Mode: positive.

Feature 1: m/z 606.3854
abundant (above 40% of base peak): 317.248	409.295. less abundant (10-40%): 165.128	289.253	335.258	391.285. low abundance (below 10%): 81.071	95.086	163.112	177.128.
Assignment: Best ion formula, uncertain: C30H56NO11+. Eluted at 309 s.
Peak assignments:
409.295 C24H41O5+ (C6H15NO6 lost)
317.248 C21H33O2+
289.253 C20H33O+
177.128 C12H17O+
165.128 C11H17O+
163.112 C11H15O+
95.086 C7H11+
81.071 C6H9+

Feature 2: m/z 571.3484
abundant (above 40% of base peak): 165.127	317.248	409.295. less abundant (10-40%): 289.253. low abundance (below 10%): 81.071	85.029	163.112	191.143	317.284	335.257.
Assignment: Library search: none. Formula: undetermined. Eluted at 309 s.

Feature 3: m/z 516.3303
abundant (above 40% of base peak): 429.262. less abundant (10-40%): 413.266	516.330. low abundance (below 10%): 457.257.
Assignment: Best ion formula, uncertain: C28H47NNaO6+. Eluted at 315 s.
Peak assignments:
516.330 C28H47NNaO6+ (precursor)
457.257 C25H38NaO6+ (C3H9N lost)
429.262 C24H38NaO5+ (C4H9NO lost)
413.266 C24H38NaO4+ (C4H9NO2 lost)

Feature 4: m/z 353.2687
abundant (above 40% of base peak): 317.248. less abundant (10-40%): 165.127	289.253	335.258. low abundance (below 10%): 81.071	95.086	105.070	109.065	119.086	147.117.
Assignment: Ion C21H37O4+, likely [M+H]+ of C21H36O4; structure open. Eluted at 327 s.

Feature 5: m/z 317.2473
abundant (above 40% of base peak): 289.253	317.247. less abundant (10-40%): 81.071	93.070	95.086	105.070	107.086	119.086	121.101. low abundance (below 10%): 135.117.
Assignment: The ion is C21H33O2+. Eluted at 327 s.
Peak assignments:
317.247 C21H33O2+ (precursor)
135.117 C10H15+ (C11H18O2 lost)
121.101 C9H13+ (C12H20O2 lost)
119.086 C9H11+ (C12H22O2 lost)
107.086 C8H11+
105.070 C8H9+
95.086 C7H11+
93.070 C7H9+
81.071 C6H9+

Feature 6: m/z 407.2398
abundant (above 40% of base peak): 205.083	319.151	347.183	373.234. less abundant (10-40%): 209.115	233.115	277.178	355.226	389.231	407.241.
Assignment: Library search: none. Candidate ion formulas, none certain: C18H35N2O8+ (score 0.36, explains 58%). Neutral losses: H2O to 389.231. Eluted at 328 s.

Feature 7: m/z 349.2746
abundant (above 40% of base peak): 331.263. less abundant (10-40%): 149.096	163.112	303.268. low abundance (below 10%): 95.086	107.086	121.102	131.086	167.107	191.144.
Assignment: The ion is C22H37O3+. Eluted at 344 s.

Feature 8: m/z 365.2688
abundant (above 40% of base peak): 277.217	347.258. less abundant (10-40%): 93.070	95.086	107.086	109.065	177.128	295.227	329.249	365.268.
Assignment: The ion is C22H37O4+. Eluted at 356 s.
Peak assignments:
365.268 C22H37O4+ (precursor)
329.249 C22H33O2+ (2 H2O lost)
295.227 C18H31O3+ (C4H6O lost)
277.217 C18H29O2+ (C4H8O2 lost)
177.128 C12H17O+ (C10H20O3 lost)
109.065 C7H9O+
107.086 C8H11+
95.086 C7H11+
93.070 C7H9+

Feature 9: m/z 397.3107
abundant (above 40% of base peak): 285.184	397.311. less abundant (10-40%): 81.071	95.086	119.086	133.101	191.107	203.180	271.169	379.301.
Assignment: Best ion formula, uncertain: C27H41O2+. This ion alone may not settle the call. Eluted at 358 s.
Peak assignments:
397.311 C27H41O2+ (precursor)
379.301 C27H39O+ (H2O lost)
203.180 C15H23+ (C12H18O2 lost)
191.107 C12H15O2+
133.101 C10H13+
119.086 C9H11+
95.086 C7H11+
81.071 C6H9+

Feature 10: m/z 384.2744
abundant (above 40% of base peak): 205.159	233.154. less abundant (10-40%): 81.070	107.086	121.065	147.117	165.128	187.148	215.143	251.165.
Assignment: Best ion formula, uncertain: C21H38NO5+. Eluted at 359 s.
Peak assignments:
251.165 C15H23O3+ (C6H15NO2 lost)
205.159 C14H21O+ (C7H17NO4 lost)
165.128 C11H17O+
147.117 C11H15+
121.065 C8H9O+
107.086 C8H11+
81.070 C6H9+

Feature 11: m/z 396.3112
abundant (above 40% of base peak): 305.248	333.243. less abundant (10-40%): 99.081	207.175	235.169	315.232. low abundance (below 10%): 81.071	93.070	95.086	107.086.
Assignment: Ion C23H42NO4+, likely [M+NH4]+ of C23H38O4; structure open. Eluted at 363 s.
Peak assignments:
333.243 C21H33O3+ (C2H9NO lost)
315.232 C21H31O2+ (C2H11NO2 lost)
207.175 C14H23O+ (C9H19NO3 lost)
107.086 C8H11+
99.081 C6H11O+
95.086 C7H11+
93.070 C7H9+
81.071 C6H9+

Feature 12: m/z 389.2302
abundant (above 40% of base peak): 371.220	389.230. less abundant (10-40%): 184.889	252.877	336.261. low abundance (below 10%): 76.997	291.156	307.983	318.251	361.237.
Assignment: Ion C21H34NaO5+, likely [M+Na]+ of C21H34O5; structure open. Eluted at 367 s.

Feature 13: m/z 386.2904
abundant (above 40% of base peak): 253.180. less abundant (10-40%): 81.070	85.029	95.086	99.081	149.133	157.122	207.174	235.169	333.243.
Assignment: Best ion formula, uncertain: C21H40NO5+. Eluted at 385 s.
Peak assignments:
333.243 C21H33O3+ (2 H2O + NH3 lost)
253.180 C15H25O3+ (C6H15NO2 lost)
207.174 C14H23O+ (C7H17NO4 lost)
157.122 C9H17O2+
149.133 C11H17+
99.081 C6H11O+
95.086 C7H11+
85.029 C4H5O2+
81.070 C6H9+

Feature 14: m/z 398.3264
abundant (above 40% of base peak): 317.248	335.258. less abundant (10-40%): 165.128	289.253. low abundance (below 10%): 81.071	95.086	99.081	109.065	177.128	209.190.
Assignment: Ion C23H44NO4+, likely [M+NH4]+ of C23H40O4; structure open. Eluted at 404 s.
Peak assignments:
317.248 C21H33O2+ (C2H11NO2 lost)
289.253 C20H33O+ (C3H11NO3 lost)
209.190 C14H25O+ (C9H19NO3 lost)
177.128 C12H17O+
165.128 C11H17O+
109.065 C7H9O+
99.081 C6H11O+
95.086 C7H11+
81.071 C6H9+

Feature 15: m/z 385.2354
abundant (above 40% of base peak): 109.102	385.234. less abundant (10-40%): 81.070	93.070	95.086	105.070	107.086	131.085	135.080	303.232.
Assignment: Ion C22H34NaO4+, likely [M+Na]+ of C22H34O4; structure open. This ion alone may not settle the call. Eluted at 406 s.
Peak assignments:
385.234 C22H34NaO4+ (precursor)
303.232 C20H31O2+ (C2H3NaO2 lost)
135.080 C9H11O+
131.085 C10H11+
109.102 C8H13+
107.086 C8H11+
105.070 C8H9+
95.086 C7H11+
93.070 C7H9+
81.070 C6H9+

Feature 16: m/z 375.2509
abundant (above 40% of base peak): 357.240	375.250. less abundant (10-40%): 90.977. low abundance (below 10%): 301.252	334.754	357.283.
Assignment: Best ion formula, uncertain: C21H36NaO4+. Eluted at 411 s.

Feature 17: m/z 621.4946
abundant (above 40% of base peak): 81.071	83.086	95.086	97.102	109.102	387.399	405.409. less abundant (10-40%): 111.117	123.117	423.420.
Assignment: Ion C34H69O9+, likely [M+H]+ of C34H68O9; structure open. Eluted at 421 s.
Peak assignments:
423.420 C28H55O2+ (C6H14O7 lost)
123.117 C9H15+
111.117 C8H15+
109.102 C8H13+
97.102 C7H13+
95.086 C7H11+
83.086 C6H11+
81.071 C6H9+
Structure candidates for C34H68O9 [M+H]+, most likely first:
CC(O)CC(O)CCCCCCCCCCCCCCCCCCCCCC(O)CCOC1OC(CO)C(O)C(O)C1O: 0.52
something else: 0.48

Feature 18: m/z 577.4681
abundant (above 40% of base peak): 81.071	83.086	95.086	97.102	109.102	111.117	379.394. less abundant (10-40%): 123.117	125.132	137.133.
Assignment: [M+H]+ of C32H64O8; probably CC(O)CCCCCCCCCCCCCCCCCCCCCC(O)CCOC1OC(CO)C(O)C(O)C1O or a near isomer. Eluted at 457 s.
Peak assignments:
379.394 C26H51O+ (C6H14O7 lost)
137.133 C10H17+
125.132 C9H17+
123.117 C9H15+
111.117 C8H15+
109.102 C8H13+
97.102 C7H13+
95.086 C7H11+
83.086 C6H11+
81.071 C6H9+
Structure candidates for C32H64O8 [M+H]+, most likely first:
CC(O)CCCCCCCCCCCCCCCCCCCCCC(O)CCOC1OC(CO)C(O)C(O)C1O: 0.77
something else: 0.23

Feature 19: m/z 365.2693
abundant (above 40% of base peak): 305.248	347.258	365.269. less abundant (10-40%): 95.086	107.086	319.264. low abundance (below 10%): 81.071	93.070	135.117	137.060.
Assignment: The ion is C22H37O4+. Eluted at 478 s.

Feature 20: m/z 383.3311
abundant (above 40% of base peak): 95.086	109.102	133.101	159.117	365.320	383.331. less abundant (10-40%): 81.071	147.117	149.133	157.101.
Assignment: The ion is C27H43O+. Likely class: Steroids and steroid derivatives. Eluted at 483 s.
Peak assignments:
383.331 C27H43O+ (precursor)
159.117 C12H15+
157.101 C12H13+
149.133 C11H17+
147.117 C11H15+
133.101 C10H13+
109.102 C8H13+
95.086 C7H11+
81.071 C6H9+

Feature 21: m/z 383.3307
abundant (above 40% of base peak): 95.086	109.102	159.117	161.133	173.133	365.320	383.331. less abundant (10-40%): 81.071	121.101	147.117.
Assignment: The ion is C27H43O+. Eluted at 541 s.
Peak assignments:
383.331 C27H43O+ (precursor)
173.133 C13H17+
161.133 C12H17+
159.117 C12H15+
147.117 C11H15+
121.101 C9H13+
109.102 C8H13+
95.086 C7H11+
81.071 C6H9+
Structure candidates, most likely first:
7-dehydrodesmosterol, CC(C)=CCCC(C)C1CCC2C3=CC=C4CC(O)CCC4(C)C3CCC21C as [M+H]+: 0.10
7alpha,25-dihydroxycholesterol, CC(CCCC(C)(C)O)C1CCC2C3C(O)C=C4CC(O)CCC4(C)C3CCC12C as [M+H-2H2O]+: 0.06
something else: 0.84

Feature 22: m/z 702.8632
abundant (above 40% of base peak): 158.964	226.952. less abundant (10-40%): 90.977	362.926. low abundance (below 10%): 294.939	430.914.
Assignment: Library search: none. Candidate ion formulas, none certain: C16H10NaO24P2S+ (score 0.10, explains 100%). Eluted at 691 s.

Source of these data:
Source: Stachytarpheta cayennensis
MS platform: Q Exactive
Latitude and longitude as deposited: 21.65 N, 158.07 W
Material: plant
Extract: methanol-water (4:1)
Method: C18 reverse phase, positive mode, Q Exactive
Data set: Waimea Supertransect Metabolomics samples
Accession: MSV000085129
